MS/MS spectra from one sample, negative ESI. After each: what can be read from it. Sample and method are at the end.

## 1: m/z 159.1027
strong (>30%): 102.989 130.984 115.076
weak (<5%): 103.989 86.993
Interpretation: Tentative composition C8H15O3-. Some main peaks are unassigned, so the spectrum may be mixed. The spectrum may be mixed. RT 534 s. CE 40.

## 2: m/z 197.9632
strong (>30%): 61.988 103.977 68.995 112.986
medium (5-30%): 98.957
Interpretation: Reads as salt cluster ion (C2NO5F3Na-). RT 537 s. CE 40.

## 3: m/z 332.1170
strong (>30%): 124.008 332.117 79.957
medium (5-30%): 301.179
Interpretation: Tentative composition C14H22NO6S-. RT 537 s. CE 40.
Peak assignments: 332.117: C14H22NO6S- (precursor) | 124.008: C2H6NO3S-

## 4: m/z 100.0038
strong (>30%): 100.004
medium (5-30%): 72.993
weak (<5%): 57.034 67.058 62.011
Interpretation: Tentative composition C3H2NO3-. RT 540 s. CE 40.
Peak assignments: 100.004: C3H2NO3- (precursor) | 72.993: C2HO3- (HCN lost)

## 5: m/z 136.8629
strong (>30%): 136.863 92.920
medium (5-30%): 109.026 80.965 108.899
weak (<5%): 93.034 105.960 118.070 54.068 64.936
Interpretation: Reads as inorganic or metal-containing ion. The spectrum may be mixed. RT 540 s. CE 40.

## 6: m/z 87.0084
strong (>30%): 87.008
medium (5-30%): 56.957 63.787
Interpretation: Tentative composition C3H3O3-. Possibly formed in the source. RT 540 s. CE 40.

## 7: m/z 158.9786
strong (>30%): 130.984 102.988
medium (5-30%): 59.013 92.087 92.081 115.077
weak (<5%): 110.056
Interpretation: Reads as magnesium adduct ion (MgC3H3O6-). A better scan would help confirm this. RT 540 s. CE 40.

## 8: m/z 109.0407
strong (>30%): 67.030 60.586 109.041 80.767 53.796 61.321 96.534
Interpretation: Composition C5H5N2O-; not identified further. A better scan would help confirm this. Some main peaks are unassigned, so the spectrum may be mixed. RT 541 s. CE 40.

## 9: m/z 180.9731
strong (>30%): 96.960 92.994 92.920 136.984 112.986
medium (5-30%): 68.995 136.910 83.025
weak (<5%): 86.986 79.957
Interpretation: Composition C3HF3NaO4-; not identified further. Another ion of the same compound would help confirm this. RT 542 s. CE 40.
Peak assignments: 136.984: C2HF3NaO2- (CO2 lost) | 112.986: C2F3O2- (CHNaO2 lost) | 86.986: CHFNaO2- (C2F2O2 lost) | 68.995: CF3-

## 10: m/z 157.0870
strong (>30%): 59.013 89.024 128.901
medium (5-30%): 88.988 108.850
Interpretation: Ion C8H13O3-, likely [M-H]- of C8H14O3; structure open. RT 544 s. CE 40.
Peak assignments: 89.024: C3H5O3- (C5H8 lost) | 59.013: C2H3O2- (C6H10O lost)

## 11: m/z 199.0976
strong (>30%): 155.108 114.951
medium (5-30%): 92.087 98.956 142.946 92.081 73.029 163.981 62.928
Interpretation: Ion C10H15O4-, likely [M-H]- of C10H16O4; structure open. Some main peaks are unassigned, so the spectrum may be mixed. RT 545 s. CE 40.

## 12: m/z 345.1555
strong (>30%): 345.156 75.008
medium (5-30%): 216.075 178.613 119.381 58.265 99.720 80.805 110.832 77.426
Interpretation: Composition C16H25O8-; not identified further. A better scan would help confirm this. Some main peaks are unassigned, so the spectrum may be mixed. RT 545 s. CE 40.

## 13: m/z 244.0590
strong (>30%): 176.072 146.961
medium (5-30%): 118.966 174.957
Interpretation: [M-H+HCOONa]- of C10H11NO2; a weak lead is 1,2,3,4-Tetrahydroisoquinoline-3-carboxylic acid, O=C(O)C1Cc2ccccc2CN1 or something close to it. Another ion of the same compound would help confirm this. RT 546 s. CE 40.
Peak assignments: 176.072: C10H10NO2- (CHNaO2 lost)

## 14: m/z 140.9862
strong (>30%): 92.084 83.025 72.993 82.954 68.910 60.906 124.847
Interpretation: Tentative composition C2H5O5S-. A better scan would help confirm this. Some main peaks are unassigned, so the spectrum may be mixed. RT 547 s. CE 40.

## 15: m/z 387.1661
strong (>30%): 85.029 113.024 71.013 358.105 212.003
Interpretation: Ion C18H27O9-, likely [M-H]- of C18H28O9; structure open. RT 548 s. CE 40.
Peak assignments: 113.024: C5H5O3- | 85.029: C4H5O2- | 71.013: C3H3O2-

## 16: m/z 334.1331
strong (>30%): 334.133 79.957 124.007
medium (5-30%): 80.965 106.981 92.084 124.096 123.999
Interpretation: Ion C14H24NO6S-, likely [M-H]- of C14H25NO6S; structure open. RT 549 s. CE 40.
Peak assignments: 334.133: C14H24NO6S- (precursor) | 124.007: C2H6NO3S- | 106.981: C2H3O3S- | 80.965: HO3S-

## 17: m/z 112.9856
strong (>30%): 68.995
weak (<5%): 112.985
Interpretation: [M-H]- of C2HF3O2, probably Trifluoroacetic acid, O=C(O)C(F)(F)F. RT 549 s. CE 40.
Candidates for C2HF3O2 [M-H]-, with the chance of each: Trifluoroacetic acid, O=C(O)C(F)(F)F (0.81) | not listed (0.19)
Peak assignments: 112.985: C2F3O2- (precursor) | 68.995: CF3- (CO2 lost)

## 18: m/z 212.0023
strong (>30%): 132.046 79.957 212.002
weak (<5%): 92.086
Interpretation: [M-H]- of C8H7NO4S; a weak lead is Indoxyl sulfate, O=S(=O)(O)Oc1c[nH]c2ccccc12 or something close to it. Class: Organic sulfuric acids and derivatives. RT 550 s. CE 40.
Candidates for C8H7NO4S [M-H]-, with the chance of each: Indoxyl sulfate, O=S(=O)(O)Oc1c[nH]c2ccccc12 (0.10) | 1H-indol-7-yl hydrogen sulfate, O=S(=O)(O)Oc1cccc2cc[nH]c12 (0.10) | O=S(=O)(O)Oc1ccc2[nH]ccc2c1 (in silico) (0.04) | not listed (0.76)
Peak assignments: 212.002: C8H6NO4S- (precursor) | 132.046: C8H6NO- (SO3 lost)

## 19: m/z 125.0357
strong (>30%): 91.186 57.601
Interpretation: Tentative composition C5H5N2O2-. A better scan would help confirm this. Some main peaks are unassigned, so the spectrum may be mixed. RT 550 s. CE 40.

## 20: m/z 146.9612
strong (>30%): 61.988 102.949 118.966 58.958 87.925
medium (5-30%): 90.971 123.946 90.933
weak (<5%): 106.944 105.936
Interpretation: Reads as inorganic or metal-containing ion. The spectrum may be mixed. RT 551 s. CE 40.

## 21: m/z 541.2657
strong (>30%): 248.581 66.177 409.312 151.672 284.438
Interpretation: Composition C27H41O11-; not identified further. A better scan would help confirm this. Some main peaks are unassigned, so the spectrum may be mixed. RT 551 s. CE 40.

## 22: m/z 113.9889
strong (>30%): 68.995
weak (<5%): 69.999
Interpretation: [M-H]- of C2HF3O2, probably Trifluoroacetic acid, O=C(O)C(F)(F)F. What was isolated is the M+1 isotope of that ion. RT 552 s. CE 40.

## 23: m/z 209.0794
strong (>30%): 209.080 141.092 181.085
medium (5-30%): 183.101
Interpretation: [M+Na-2H]- of C9H16O4, probably Azelaic acid, O=C(O)CCCCCCCC(=O)O. Another ion of the same compound would help confirm this. RT 554 s. CE 40.
Peak assignments: 209.080: C9H14NaO4- (precursor) | 181.085: C8H14NaO3- (CO lost) | 141.092: C8H13O2- from *CCCCCCCC(=O)O

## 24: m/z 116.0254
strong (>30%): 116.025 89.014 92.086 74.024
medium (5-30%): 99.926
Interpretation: Tentative composition C6H2N3-. A better scan would help confirm this. RT 554 s. CE 40.

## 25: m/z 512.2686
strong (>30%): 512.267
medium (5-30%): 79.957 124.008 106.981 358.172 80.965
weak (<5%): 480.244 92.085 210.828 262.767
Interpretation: [M-H]- of C26H43NO7S; a weak lead is 7-oxo-taurodeoxycholate, CC(CCC(=O)NCCS(=O)(=O)O)C1CCC2C3C(=O)CC4CC(O)CCC4(C)C3CC(O)C12C or something close to it. RT 555 s. CE 40.
Candidates for C26H43NO7S [M-H]-, with the chance of each: 7-oxo-taurodeoxycholate, CC(CCC(=O)NCCS(=O)(=O)O)C1CCC2C3C(=O)CC4CC(O)CCC4(C)C3CC(O)C12C (0.22) | CC(C=CC(=O)NCCS(=O)(=O)O)C1CCC2C3C(O)C(O)C4CC(O)CCC4(C)C3CCC12C (0.11) | CC(CCC(=O)NCCS(=O)(=O)O)C1CCC23C4C(CC(O)C12C)C1(C)CCC(O)CC1CC43O (0.04) | not listed (0.63)
Peak assignments: 512.267: C26H42NO7S- (precursor) | 124.008: C2H6NO3S- | 106.981: C2H3O3S- | 80.965: HO3S-

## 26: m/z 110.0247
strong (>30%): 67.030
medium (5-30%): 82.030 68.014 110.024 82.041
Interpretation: Ion C5H4NO2-, likely [M-H]- of C5H5NO2; structure open. Some main peaks are unassigned, so the spectrum may be mixed. RT 555 s. CE 40.

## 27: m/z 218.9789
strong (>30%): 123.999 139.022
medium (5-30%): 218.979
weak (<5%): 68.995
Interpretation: Ion C7H7O4S2-, likely [M-H]- of C7H8O4S2; structure open. RT 556 s. CE 40.
Candidates for C7H8O4S2 [M-H]-, with the chance of each: CSc1ccc(OS(=O)(=O)O)cc1 (in silico) (0.13) | not listed (0.87)
Peak assignments: 218.979: C7H7O4S2- (precursor) | 139.022: C7H7OS- (SO3 lost) | 123.999: C6H4OS-•

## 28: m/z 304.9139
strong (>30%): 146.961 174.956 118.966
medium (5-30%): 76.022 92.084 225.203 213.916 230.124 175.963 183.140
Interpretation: Reads as inorganic or metal-containing ion. RT 557 s. CE 40.

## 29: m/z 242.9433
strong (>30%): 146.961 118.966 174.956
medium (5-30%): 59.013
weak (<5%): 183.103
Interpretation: Reads as inorganic or metal-containing ion. RT 558 s. CE 40.

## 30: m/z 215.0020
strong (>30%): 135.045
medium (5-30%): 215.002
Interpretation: Ion C8H7O5S-, likely [M-H]- of C8H8O5S; structure open. The spectrum may be mixed. RT 558 s. CE 40.
Candidates for C8H8O5S [M-H]-, with the chance of each: 4-acetylphenyl hydrogen sulfate, CC(=O)c1ccc(OS(=O)(=O)O)cc1 (0.16) | 3-acetylphenol sulfate, CC(=O)c1cccc(OS(=O)(=O)O)c1 (0.06) | not listed (0.78)
Peak assignments: 215.002: C8H7O5S- (precursor) | 135.045: C8H7O2- (SO3 lost)

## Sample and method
Organism: Canis lupus familiaris
Acquired on: Thermo Q Exactive Orbitrap
Material: serum
Run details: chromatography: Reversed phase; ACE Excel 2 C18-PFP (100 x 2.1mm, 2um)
Data set: Canine Diabetes - Preliminary Evaluation of Testing Methods
